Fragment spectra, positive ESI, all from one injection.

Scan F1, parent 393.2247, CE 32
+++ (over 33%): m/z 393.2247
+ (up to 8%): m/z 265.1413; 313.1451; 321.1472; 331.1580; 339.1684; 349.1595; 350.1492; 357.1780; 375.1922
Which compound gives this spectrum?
The ion is C20H34NaO6+. This scan alone may not settle the call. The spectrum may be mixed. Retention 11.9 min.

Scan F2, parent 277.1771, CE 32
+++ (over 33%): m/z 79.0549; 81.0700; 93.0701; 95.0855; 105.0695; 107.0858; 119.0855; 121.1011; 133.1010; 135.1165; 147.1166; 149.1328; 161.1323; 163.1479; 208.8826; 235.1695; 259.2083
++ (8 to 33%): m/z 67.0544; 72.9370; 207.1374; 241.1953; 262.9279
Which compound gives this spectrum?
Reads as inorganic or metal-containing ion. This scan alone may not settle the call. The spectrum may be mixed. Retention 11.9 min.

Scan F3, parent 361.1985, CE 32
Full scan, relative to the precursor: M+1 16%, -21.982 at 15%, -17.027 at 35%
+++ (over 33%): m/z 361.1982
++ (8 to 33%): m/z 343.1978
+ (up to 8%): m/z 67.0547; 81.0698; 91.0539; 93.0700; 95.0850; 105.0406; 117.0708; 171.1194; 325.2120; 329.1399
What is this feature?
Best ion formula, uncertain: C19H30NaO5+. Retention 11.9 min.

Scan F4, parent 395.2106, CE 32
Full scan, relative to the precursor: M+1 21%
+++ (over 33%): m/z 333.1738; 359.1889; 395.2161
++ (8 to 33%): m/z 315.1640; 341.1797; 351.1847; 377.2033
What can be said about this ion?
Losses from the precursor: 2 H2O to 359.1889, 3 H2O to 341.1797. Formula: undetermined. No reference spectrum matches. Retention 11.9 min.

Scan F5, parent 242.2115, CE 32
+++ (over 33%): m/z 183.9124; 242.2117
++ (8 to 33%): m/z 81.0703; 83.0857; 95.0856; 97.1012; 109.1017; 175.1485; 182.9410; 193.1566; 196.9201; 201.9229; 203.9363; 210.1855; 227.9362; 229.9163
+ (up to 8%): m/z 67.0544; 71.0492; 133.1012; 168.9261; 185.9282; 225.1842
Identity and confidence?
The ion is C14H28NO2+. This scan alone may not settle the call. Some main peaks are unassigned, so the spectrum may be mixed. The spectrum may be mixed. Retention 11.9 min.

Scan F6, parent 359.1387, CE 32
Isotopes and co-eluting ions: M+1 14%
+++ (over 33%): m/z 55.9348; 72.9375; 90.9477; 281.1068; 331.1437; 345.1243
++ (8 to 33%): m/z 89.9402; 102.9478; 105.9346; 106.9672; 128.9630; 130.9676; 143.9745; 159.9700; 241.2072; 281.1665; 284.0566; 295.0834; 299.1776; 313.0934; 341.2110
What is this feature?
Probably not a sample metabolite as such: iron adduct ion, FeC16H28N2O2Na+. Retention 11.9 min.

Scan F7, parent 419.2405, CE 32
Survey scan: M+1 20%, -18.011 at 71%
+++ (over 33%): m/z 419.2419 [precursor]
+ (up to 8%): m/z 168.9885; 359.2226 [C22H31O4+]; 401.2313 [C22H34NaO5+]
Identity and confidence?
Best ion formula, uncertain: C22H36NaO6+. Retention 11.9 min.

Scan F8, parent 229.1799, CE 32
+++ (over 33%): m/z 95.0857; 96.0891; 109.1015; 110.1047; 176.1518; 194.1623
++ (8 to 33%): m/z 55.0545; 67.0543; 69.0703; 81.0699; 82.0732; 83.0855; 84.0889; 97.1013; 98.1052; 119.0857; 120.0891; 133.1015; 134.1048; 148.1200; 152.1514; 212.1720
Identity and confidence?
C13H25O3+; most likely C13H24O3 as [M+H]+. No structure assigned. Some main peaks are unassigned, so the spectrum may be mixed. The spectrum may be mixed. Retention 11.9 min.

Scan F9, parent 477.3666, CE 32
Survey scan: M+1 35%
+++ (over 33%): m/z 250.1774 [C13H25NNaO2+]
++ (8 to 33%): m/z 89.0480; 440.0975
Which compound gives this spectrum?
C26H50N2NaO4+; most likely C13H25NO2 as [2M+Na]+. No structure assigned. This ion alone may not settle the call. Retention 11.9 min.

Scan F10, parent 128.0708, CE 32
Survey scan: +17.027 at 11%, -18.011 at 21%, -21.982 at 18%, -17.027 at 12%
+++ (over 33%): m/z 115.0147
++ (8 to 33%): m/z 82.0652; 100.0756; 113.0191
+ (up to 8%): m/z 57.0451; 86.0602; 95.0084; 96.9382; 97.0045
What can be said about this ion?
The ion is C6H10NO2+. This scan alone may not settle the call. Some main peaks are unassigned, so the spectrum may be mixed. Retention 11.9 min.

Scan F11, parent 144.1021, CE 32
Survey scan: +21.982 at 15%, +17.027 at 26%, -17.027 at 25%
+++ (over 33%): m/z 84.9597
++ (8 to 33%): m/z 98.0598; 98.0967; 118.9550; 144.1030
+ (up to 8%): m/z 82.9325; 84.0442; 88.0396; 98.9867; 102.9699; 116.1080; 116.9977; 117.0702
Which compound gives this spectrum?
The ion is C7H14NO2+. Some main peaks are unassigned, so the spectrum may be mixed. Retention 11.9 min.

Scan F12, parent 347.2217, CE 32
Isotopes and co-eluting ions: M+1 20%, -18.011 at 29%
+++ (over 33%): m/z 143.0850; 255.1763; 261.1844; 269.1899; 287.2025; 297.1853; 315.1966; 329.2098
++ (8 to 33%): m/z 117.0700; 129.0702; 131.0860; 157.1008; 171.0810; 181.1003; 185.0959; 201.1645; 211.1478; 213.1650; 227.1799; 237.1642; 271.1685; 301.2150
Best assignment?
Losses from the precursor: CH4O to 315.1966, C6H10O4 to 201.1645. By mass alone: 157.1008 C12H13+, 131.0860 C10H11+, 129.0702 C10H9+, 117.0700 C9H9+. Formula: undetermined. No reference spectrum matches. Retention 12.0 min.

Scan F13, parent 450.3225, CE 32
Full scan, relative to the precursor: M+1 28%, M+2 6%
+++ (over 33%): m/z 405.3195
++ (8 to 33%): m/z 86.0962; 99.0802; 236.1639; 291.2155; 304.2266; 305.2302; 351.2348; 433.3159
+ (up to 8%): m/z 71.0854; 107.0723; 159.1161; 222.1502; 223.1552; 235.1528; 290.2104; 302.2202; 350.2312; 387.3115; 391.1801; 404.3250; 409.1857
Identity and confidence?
The ion is C26H44NO5+. This scan alone may not settle the call. Some main peaks are unassigned, so the spectrum may be mixed. Retention 12.0 min.

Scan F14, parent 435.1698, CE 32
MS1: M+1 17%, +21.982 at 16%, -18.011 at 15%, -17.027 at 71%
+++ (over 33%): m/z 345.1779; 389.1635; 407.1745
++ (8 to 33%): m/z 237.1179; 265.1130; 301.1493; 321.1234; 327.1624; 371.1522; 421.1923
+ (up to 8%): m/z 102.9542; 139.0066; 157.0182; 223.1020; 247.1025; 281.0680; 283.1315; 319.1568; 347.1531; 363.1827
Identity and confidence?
Losses from the precursor: CO to 407.1745, CH2O2 to 389.1635. Formula: undetermined. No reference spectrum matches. Retention 12.0 min.

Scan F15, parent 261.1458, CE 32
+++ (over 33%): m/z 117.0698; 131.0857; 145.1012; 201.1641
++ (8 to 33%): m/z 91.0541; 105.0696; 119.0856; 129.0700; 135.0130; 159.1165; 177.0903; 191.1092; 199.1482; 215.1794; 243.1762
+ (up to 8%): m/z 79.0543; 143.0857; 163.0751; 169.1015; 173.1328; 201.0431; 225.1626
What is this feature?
By mass alone: 119.0856 C9H11+, 105.0696 C8H9+, 91.0541 C7H7+, 79.0543 C6H7+. Formula: undetermined. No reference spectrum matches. The spectrum may be mixed. Retention 12.0 min.

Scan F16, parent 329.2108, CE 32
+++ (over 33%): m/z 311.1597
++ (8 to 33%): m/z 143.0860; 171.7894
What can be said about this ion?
Best ion formula, uncertain: C21H29O3+. The spectrum may be mixed. Retention 12.0 min.

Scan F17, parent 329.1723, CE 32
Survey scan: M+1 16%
+++ (over 33%): m/z 329.1718 [precursor]
+ (up to 8%): m/z 98.9842; 311.1627 [C18H24NaO3+]
Which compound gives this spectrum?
Best ion formula, uncertain: C18H26NaO4+. Retention 12.0 min.

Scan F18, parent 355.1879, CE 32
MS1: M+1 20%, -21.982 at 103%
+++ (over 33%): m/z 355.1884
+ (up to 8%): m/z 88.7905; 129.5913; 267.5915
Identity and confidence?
Best ion formula, uncertain: C20H28NaO4+. This scan alone may not settle the call. Retention 12.0 min.

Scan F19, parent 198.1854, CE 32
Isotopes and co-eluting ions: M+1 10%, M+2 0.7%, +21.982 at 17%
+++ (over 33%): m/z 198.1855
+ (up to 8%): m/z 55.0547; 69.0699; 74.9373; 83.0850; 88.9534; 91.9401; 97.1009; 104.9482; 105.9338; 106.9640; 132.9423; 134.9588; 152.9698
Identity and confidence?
Best ion formula, uncertain: C12H24NO+. Retention 12.0 min.

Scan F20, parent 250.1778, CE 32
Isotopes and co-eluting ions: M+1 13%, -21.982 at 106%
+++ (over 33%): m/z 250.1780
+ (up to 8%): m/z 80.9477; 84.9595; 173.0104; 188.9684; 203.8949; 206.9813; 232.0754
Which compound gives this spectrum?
The ion is C13H25NNaO2+. This ion alone may not settle the call. Retention 12.0 min.

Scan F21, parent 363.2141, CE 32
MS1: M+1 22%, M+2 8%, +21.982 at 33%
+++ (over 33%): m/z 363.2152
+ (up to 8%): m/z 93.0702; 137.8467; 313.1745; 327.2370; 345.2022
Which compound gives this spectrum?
Best ion formula, uncertain: C19H32NaO5+. This ion alone may not settle the call. Retention 12.0 min.

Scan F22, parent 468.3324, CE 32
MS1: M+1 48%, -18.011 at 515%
+++ (over 33%): m/z 265.2153; 450.3221 [C26H44NO5+]
++ (8 to 33%): m/z 67.0543 [C5H7+]; 81.0697 [C6H9+]; 95.0860 [C7H11+]; 184.0974 [C9H14NO3+]; 208.8830; 404.3129
+ (up to 8%): m/z 109.1019 [C8H13+]; 112.1128 [C7H14N+]; 137.1319 [C10H17+]; 147.1170 [C11H15+]; 156.1007; 158.1192; 159.1183; 177.1282 [C12H17O+]; 195.1385 [C12H19O2+]; 229.1958 [C17H25+]; 229.9465; 280.9406; 307.8011; 308.9377
Identity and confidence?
Best ion formula, uncertain: C26H46NO6+. Retention 12.0 min.

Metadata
MS platform: Thermo Q Exactive HF-X Orbitrap
Sample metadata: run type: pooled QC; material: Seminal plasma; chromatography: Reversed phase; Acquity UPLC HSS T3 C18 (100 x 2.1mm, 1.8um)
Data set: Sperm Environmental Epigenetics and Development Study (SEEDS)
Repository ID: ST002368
